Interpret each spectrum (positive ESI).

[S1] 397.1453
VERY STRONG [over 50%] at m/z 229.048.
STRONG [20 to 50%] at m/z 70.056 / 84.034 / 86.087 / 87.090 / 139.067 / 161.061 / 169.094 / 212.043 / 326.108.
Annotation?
Low-mass fragments fit 87.090 C4H11N2+. RT 71 s.

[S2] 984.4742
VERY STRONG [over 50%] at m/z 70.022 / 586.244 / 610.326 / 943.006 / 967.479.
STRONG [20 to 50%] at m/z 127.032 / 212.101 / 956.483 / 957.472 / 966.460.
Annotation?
Mass differences fit H2O to 966.460, CO to 956.483. RT 93 s.

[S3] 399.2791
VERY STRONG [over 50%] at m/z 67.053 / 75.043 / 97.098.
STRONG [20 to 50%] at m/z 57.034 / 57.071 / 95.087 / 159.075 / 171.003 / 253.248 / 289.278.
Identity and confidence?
Low-mass fragments fit 95.087 C7H11+, 75.043 C3H7O2+, 57.071 C4H9+, 57.034 C3H5O+. RT 162 s.

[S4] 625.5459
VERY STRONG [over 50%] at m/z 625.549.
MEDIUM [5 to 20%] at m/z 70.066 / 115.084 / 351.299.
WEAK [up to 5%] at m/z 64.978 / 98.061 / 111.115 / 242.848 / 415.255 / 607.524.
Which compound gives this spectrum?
Ion formula probably C37H73N2O5+. A better scan would help confirm this. RT 167 s.

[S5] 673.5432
VERY STRONG [over 50%] at m/z 673.548 [C39H74N2NaO5+ precursor].
STRONG [20 to 50%] at m/z 137.067 [C5H10N2NaO+].
MEDIUM [5 to 20%] at m/z 559.470.
WEAK [up to 5%] at m/z 178.971 / 377.309 [C21H42N2NaO2+] / 379.233 / 393.199 / 395.325 / 417.302 / 655.529.
Annotation?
C39H74N2NaO5+; most likely C39H74N2O5 as [M+Na]+. No structure assigned. This ion alone may not settle the call. Confidence 0.86. RT 174 s.

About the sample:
Organism or sample type: Antarctic bacteria
Mass spectrometer: Agilent QTOF
Preparation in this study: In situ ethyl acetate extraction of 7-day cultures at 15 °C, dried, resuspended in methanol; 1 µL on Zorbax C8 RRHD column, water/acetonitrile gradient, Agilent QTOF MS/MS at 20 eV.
Sample metadata: treatment: untreated control; medium: YEME
Dataset: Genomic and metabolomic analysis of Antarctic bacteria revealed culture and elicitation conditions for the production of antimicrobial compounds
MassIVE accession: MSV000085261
